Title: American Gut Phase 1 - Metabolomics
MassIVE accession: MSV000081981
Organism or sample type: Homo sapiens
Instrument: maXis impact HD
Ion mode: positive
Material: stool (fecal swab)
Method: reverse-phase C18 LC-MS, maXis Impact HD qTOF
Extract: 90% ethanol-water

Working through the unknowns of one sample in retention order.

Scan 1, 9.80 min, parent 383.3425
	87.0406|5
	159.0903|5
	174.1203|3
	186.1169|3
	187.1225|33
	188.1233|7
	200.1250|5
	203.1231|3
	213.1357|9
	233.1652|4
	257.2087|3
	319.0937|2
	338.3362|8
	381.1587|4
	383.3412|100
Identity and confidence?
Best ion formula, uncertain: C26H43N2+. This scan alone may not settle the call. (p = 0.82)

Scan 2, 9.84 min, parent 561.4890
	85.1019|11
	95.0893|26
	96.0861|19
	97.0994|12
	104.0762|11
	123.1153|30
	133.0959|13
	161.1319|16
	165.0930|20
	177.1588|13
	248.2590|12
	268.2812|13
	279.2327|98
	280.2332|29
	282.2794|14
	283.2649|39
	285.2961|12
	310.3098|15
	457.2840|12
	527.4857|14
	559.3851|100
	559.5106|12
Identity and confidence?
Best ion formula, uncertain: C36H65O4+. This scan alone may not settle the call.

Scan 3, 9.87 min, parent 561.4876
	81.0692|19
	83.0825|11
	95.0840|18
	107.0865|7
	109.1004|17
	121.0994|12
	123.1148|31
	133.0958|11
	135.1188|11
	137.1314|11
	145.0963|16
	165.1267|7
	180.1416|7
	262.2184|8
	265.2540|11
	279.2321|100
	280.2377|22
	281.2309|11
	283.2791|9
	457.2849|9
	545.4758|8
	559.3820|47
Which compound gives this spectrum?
The ion is C36H65O4+. This scan alone may not settle the call.

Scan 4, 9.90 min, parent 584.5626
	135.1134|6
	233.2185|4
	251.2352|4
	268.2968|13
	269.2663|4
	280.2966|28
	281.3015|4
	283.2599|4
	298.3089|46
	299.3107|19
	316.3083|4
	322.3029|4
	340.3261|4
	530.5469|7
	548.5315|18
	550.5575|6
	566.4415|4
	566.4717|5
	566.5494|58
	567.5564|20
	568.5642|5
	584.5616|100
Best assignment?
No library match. Ranked ion formulas (unconfirmed): C36H74NO4+, score 0.89. The first would be C36H73NO4 as [M+H]+. Mass differences fit H2O to 566.5494.

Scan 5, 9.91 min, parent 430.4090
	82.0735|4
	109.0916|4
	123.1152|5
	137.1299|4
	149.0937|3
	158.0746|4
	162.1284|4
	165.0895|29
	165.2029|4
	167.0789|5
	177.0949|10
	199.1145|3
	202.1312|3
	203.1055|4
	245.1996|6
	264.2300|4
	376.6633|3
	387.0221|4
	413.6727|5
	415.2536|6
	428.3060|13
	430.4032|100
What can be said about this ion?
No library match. Formula: undetermined. Low-mass fragments fit 123.1152 C9H15+.

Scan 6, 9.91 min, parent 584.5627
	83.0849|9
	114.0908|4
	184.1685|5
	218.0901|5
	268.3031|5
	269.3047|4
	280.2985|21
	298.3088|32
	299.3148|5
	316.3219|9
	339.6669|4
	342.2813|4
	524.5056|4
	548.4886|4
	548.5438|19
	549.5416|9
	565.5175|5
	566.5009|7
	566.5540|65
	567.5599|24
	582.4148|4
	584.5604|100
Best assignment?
The ion is C36H74NO4+. This scan alone may not settle the call.

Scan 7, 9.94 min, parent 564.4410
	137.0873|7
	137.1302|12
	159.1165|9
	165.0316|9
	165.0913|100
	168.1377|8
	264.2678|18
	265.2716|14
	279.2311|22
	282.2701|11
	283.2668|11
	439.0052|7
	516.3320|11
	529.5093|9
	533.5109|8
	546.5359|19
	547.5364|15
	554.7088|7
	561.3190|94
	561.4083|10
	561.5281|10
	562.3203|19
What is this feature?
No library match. Formula: undetermined. Low-mass fragments fit 168.1377 C10H18NO+, 159.1165 C12H15+.

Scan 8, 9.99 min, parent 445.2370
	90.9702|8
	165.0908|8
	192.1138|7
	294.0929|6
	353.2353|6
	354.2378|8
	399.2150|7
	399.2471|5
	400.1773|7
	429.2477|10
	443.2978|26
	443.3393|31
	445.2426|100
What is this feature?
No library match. Formula: undetermined. Mass differences fit C2H7N to 400.1773. Low-mass fragments fit 165.0908 C10H13O2+.

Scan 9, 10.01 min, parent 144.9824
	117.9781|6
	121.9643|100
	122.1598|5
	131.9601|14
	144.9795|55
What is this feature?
Reads as inorganic or metal-containing ion. (p = 0.80)

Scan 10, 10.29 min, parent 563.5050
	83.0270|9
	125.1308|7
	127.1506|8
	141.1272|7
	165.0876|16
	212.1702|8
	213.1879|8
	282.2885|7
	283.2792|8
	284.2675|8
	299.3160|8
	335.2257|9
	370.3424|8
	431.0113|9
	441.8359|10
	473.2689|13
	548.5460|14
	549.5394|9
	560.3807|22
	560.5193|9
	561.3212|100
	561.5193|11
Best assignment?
The ion is C36H67O4+. This scan alone may not settle the call. Much of the strong signal is not assigned to this ion.

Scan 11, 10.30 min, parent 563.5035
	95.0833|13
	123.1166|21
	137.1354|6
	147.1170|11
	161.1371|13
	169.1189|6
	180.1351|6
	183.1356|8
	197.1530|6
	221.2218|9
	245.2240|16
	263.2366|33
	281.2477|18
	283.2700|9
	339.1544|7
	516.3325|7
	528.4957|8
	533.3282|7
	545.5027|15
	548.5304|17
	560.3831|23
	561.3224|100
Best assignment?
Best ion formula, uncertain: C36H67O4+. Much of the strong signal is not assigned to this ion.

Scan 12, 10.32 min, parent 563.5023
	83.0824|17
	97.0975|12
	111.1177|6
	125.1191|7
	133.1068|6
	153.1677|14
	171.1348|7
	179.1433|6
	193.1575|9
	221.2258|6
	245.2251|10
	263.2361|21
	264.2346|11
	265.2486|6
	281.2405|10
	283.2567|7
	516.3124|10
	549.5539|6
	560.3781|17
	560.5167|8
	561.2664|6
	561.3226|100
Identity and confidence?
Best ion formula, uncertain: C36H67O4+. Much of the strong signal is not assigned to this ion.

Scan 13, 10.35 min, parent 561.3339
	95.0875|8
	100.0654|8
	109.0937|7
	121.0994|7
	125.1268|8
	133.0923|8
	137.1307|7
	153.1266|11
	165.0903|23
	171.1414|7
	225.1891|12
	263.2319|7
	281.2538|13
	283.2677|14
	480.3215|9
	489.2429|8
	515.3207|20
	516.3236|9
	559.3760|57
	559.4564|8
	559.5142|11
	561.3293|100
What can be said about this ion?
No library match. Formula: undetermined. Low-mass fragments fit 153.1266 C10H17O+, 137.1307 C10H17+.

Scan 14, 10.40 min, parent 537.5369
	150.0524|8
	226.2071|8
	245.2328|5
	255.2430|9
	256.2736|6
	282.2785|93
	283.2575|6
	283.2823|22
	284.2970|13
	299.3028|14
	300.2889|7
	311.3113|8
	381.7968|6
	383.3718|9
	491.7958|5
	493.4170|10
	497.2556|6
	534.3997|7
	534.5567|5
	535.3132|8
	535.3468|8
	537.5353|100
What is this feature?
Ion C34H69N2O2+, likely [M+H]+ of C34H68N2O2; structure open. This scan alone may not settle the call. (p = 0.75).
Ranked candidates for C34H68N2O2 [M+H]+: N-[2-(hexadecanoylamino)ethyl]hexadecanamide, CCCCCCCCCCCCCCCC(=O)NCCNC(=O)CCCCCCCCCCCCCCC (0.16) | 2-hexyl-N-[2-(2-hexyldecanoylamino)ethyl]decanamide, CCCCCCCCC(CCCCCC)C(=O)NCCNC(=O)C(CCCCCC)CCCCCCCC (0.03) | not listed (0.81)

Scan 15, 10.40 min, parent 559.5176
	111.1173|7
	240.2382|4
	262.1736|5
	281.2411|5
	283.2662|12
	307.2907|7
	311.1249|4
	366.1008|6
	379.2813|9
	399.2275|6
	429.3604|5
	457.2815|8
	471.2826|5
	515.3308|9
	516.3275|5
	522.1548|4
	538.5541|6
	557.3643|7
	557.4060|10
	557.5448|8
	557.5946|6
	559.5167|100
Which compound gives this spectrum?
Best ion formula, uncertain: C34H68N2NaO2+. Another ion of the same compound would help confirm this.

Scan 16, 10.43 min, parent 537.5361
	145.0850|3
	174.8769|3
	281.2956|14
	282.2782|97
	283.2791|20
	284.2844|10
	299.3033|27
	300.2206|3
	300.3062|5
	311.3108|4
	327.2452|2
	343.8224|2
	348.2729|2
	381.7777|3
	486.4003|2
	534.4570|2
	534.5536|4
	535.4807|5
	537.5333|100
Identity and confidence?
Tentatively N-[2-(hexadecanoylamino)ethyl]hexadecanamide, CCCCCCCCCCCCCCCC(=O)NCCNC(=O)CCCCCCCCCCCCCCC or a related isomer (C34H68N2O2, [M+H]+). Likely class: Fatty Acyls. This scan alone may not settle the call. (p = 0.63).
Ranked candidates for C34H68N2O2 [M+H]+: N-[2-(hexadecanoylamino)ethyl]hexadecanamide, CCCCCCCCCCCCCCCC(=O)NCCNC(=O)CCCCCCCCCCCCCCC (0.63) | not listed (0.37)

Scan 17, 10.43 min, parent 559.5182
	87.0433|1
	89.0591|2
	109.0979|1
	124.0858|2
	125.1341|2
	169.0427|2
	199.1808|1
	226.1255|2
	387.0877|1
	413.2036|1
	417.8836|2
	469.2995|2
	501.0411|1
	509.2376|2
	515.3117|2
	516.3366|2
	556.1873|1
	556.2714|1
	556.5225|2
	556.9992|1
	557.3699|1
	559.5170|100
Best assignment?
Best ion formula, uncertain: C34H68N2NaO2+. Another ion of the same compound would help confirm this.

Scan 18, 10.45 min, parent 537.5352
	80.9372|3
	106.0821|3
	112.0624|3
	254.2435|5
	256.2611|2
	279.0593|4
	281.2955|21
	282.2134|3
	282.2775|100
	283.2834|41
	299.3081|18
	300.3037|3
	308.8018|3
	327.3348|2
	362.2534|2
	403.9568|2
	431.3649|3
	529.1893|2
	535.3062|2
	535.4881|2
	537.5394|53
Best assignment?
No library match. Ranked ion formulas (unconfirmed): C34H69N2O2+, score 0.26.

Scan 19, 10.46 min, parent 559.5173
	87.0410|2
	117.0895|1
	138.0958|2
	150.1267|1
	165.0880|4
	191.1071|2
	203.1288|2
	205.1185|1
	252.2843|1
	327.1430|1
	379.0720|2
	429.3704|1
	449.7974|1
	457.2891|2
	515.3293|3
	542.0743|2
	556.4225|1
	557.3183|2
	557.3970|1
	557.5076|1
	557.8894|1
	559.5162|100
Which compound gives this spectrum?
Best ion formula, uncertain: C34H68N2NaO2+. Another ion of the same compound would help confirm this.
